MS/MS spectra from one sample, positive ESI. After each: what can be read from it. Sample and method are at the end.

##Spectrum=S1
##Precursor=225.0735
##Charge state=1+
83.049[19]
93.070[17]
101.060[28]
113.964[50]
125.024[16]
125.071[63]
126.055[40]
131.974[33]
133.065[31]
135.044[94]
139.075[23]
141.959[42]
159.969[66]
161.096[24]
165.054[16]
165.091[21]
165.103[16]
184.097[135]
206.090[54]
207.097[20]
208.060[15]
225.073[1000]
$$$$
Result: Ion formula probably C9H14NaO5+. tR 2.3 min.

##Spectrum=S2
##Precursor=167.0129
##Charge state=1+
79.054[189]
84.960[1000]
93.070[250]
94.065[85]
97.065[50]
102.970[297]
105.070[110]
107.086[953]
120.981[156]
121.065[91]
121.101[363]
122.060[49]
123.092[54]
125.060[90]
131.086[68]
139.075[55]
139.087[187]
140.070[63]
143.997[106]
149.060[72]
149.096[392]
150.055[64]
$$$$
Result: Likely calcium adduct ion: CaC5H7N2O2+. A better scan would help confirm this. tR 2.3 min.

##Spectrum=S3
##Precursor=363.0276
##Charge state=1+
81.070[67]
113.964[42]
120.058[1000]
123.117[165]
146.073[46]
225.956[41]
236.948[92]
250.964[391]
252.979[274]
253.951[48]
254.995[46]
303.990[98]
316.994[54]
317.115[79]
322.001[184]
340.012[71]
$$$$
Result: Likely iron adduct ion: FeC14H15N2O6+. tR 2.3 min.

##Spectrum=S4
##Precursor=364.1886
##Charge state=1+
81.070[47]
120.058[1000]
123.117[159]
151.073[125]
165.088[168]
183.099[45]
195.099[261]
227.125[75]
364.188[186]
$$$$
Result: Likely formula C17H30ClNO5 ([M+H]+, ion C17H31ClNO5+). tR 2.3 min.
Peaks: m/z 81.070 C6H9+; m/z 120.058 C5H11ClN+; m/z 123.117 C9H15+; m/z 364.188 C17H31ClNO5+ precursor
Candidates for C17H30ClNO5 [M+H]+, with the chance of each: CC1(C)CC(OC(=O)CCC(=O)OCCO)CC(C)(C)N1CCCl (in silico): 0.18; something else: 0.82

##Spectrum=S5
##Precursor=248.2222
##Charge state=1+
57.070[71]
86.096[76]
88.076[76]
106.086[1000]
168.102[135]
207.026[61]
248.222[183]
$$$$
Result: Likely formula C13H29NO3 ([M+H]+, ion C13H30NO3+). tR 2.3 min.
Peaks: m/z 57.070 C4H9+; m/z 86.096 C5H12N+; m/z 88.076 C4H10NO+; m/z 106.086 C4H12NO2+; m/z 248.222 C13H30NO3+ precursor

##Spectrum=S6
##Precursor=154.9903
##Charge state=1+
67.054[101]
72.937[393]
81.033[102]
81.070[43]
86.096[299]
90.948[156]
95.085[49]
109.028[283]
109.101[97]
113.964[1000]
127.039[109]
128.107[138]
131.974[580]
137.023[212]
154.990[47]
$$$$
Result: Likely iron adduct ion: FeC4H7N2O+. tR 2.3 min.

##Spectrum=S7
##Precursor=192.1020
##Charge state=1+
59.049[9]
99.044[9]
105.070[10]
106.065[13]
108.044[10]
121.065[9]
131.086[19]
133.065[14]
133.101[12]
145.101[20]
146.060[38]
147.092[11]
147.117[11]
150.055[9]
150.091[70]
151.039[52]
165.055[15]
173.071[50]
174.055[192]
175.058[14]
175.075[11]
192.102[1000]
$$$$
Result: Ion formula probably C11H14NO2+. A better scan would help confirm this. tR 2.2 min.

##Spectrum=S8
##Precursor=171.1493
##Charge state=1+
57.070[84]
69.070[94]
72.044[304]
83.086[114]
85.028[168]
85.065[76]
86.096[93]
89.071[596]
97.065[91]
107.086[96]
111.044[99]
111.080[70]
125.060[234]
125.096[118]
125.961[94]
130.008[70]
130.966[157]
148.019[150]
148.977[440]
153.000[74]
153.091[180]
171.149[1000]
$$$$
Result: Likely formula C9H18N2O ([M+H]+, ion C9H19N2O+). tR 2.3 min.
Peaks: m/z 57.070 C4H9+; m/z 69.070 C5H9+; m/z 72.044 C3H6NO+ loss of C6H13N; m/z 83.086 C6H11+ loss of C3H8N2O; m/z 85.065 C5H9O+ loss of C4H10N2; m/z 86.096 C5H12N+ loss of C4H7NO; m/z 89.071 C3H9N2O+ loss of C6H10; m/z 97.065 C6H9O+ loss of C3H10N2; m/z 107.086 C8H11+ loss of CH8N2O; m/z 111.080 C7H11O+ loss of C2H8N2; m/z 125.096 C8H13O+ loss of CH6N2; m/z 171.149 C9H19N2O+ precursor

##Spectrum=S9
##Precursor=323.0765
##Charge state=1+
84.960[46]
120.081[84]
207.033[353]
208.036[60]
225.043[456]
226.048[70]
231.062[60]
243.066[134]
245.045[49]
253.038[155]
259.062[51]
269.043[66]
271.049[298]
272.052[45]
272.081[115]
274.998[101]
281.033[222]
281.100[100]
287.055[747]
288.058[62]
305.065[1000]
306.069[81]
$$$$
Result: Likely formula C15H14O8 ([M+H]+, ion C15H15O8+). A better scan would help confirm this. tR 2.2 min.
Peaks: m/z 243.066 C14H11O4+ loss of CH4O4; m/z 245.045 C13H9O5+ loss of C2H6O3; m/z 287.055 C15H11O6+ loss of 2 H2O; m/z 305.065 C15H13O7+ loss of H2O

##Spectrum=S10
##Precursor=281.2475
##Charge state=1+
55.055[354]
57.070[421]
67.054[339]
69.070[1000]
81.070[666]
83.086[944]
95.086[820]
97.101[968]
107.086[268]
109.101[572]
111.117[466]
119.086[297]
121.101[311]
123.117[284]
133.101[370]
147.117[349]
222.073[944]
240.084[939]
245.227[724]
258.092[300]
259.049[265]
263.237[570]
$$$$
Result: Losses from the precursor: H2O to 263.237, 2 H2O to 245.227. Small ions: 123.117 C9H15+, 111.117 C8H15+, 109.101 C8H13+, 107.086 C8H11+, 97.101 C7H13+, 95.086 C7H11+, 83.086 C6H11+, 81.070 C6H9+, 69.070 C5H9+, 67.054 C5H7+, 57.070 C4H9+, 55.055 C4H7+. tR 2.4 min.

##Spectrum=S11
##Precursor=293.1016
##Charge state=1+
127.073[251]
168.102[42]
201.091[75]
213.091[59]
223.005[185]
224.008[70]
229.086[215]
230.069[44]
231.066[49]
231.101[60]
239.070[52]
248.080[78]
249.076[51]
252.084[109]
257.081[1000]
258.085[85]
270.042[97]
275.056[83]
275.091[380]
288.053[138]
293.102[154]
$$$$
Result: Likely Altenuene, COc1cc(O)c2c(c1)C1=CC(O)C(O)CC1(C)OC2=O (C15H16O6, [M+H]+). tR 2.3 min.
Peaks: m/z 201.091 C13H13O2+ loss of C2H4O4; m/z 213.091 C14H13O2+ loss of CH4O4; m/z 229.086 C14H13O3+ loss of CH2O2 + H2O; m/z 231.066 C13H11O4+ loss of C2H6O2; m/z 231.101 C14H15O3+ loss of CH2O3; m/z 239.070 C15H11O3+ loss of 3 H2O; m/z 249.076 C13H13O5+ loss of C2H4O; m/z 257.081 C15H13O4+ loss of 2 H2O; m/z 275.091 C15H15O5+ loss of H2O; m/z 293.102 C15H17O6+ precursor
Candidates for C15H16O6 [M+H]+, with the chance of each: Altenuene, COc1cc(O)c2c(c1)C1=CC(O)C(O)CC1(C)OC2=O: 0.86; something else: 0.14

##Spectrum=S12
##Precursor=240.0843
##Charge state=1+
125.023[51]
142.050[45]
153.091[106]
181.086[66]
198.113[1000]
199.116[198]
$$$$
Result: Composition C9H15NNaO5+; not identified further. This ion alone may not settle the call. Much of the strong signal is not assigned to this ion. tR 2.3 min.

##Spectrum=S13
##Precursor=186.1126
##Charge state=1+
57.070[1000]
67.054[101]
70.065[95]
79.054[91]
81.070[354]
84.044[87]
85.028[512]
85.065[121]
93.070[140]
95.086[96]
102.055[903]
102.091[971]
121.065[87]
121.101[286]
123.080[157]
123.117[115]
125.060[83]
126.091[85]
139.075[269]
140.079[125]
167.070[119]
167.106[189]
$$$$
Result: Likely formula C9H15NO3 ([M+H]+, ion C9H16NO3+). tR 2.2 min.
Peaks: m/z 57.070 C4H9+; m/z 67.054 C5H7+; m/z 70.065 C4H8N+; m/z 79.054 C6H7+; m/z 81.070 C6H9+; m/z 84.044 C4H6NO+; m/z 85.028 C4H5O2+; m/z 85.065 C5H9O+; m/z 93.070 C7H9+ loss of C2H7NO3; m/z 95.086 C7H11+ loss of C2H5NO3; m/z 102.055 C4H8NO2+ loss of C5H8O; m/z 102.091 C5H12NO+ loss of C4H4O2; m/z 121.065 C8H9O+ loss of CH7NO2; m/z 123.080 C8H11O+ loss of CH5NO2; m/z 125.060 C7H9O2+ loss of C2H7NO; m/z 126.091 C7H12NO+ loss of C2H4O2; m/z 139.075 C8H11O2+ loss of CH5NO
Candidates for C9H15NO3 [M+H]+, with the chance of each: CC(=O)CC(=O)NC(=O)CC(C)C (in silico): 0.07; 2-methyl-N-(3-oxobutanoyl)butanamide, CCC(C)C(=O)NC(=O)CC(C)=O: 0.06; N-(3-oxobutanoyl)pentanamide, CCCCC(=O)NC(=O)CC(C)=O: 0.04; something else: 0.83

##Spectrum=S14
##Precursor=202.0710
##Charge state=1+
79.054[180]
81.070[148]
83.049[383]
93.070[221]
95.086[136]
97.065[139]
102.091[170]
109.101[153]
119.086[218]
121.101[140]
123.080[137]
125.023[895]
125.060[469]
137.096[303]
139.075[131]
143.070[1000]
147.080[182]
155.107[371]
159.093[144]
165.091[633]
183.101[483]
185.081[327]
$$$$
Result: Ion formula probably C8H12NO5+. tR 2.2 min.
Peaks: m/z 79.054 C6H7+; m/z 81.070 C6H9+; m/z 83.049 C5H7O+; m/z 93.070 C7H9+; m/z 95.086 C7H11+; m/z 97.065 C6H9O+; m/z 125.023 C6H5O3+ loss of C2H7NO2; m/z 125.060 C7H9O2+ loss of CH3NO3; m/z 143.070 C7H11O3+ loss of CHNO2

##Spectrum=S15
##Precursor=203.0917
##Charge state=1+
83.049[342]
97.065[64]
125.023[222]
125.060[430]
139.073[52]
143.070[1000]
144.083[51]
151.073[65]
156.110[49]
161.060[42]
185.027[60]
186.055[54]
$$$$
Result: Likely formula C9H14O5 ([M+H]+, ion C9H15O5+). tR 2.3 min.
Peaks: m/z 83.049 C5H7O+; m/z 97.065 C6H9O+; m/z 125.023 C6H5O3+ loss of C3H10O2; m/z 125.060 C7H9O2+ loss of C2H6O3; m/z 143.070 C7H11O3+ loss of C2H4O2

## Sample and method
Species: Alternaria
MS platform: Q Exactive
Material: fungal culture extract
Extract: ethyl acetate
Time: 3 weeks
Method: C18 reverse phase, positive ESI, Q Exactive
Dataset: Chemical and Genetic Fungal Diversity
Tags: LCMS, ALTERNARIA
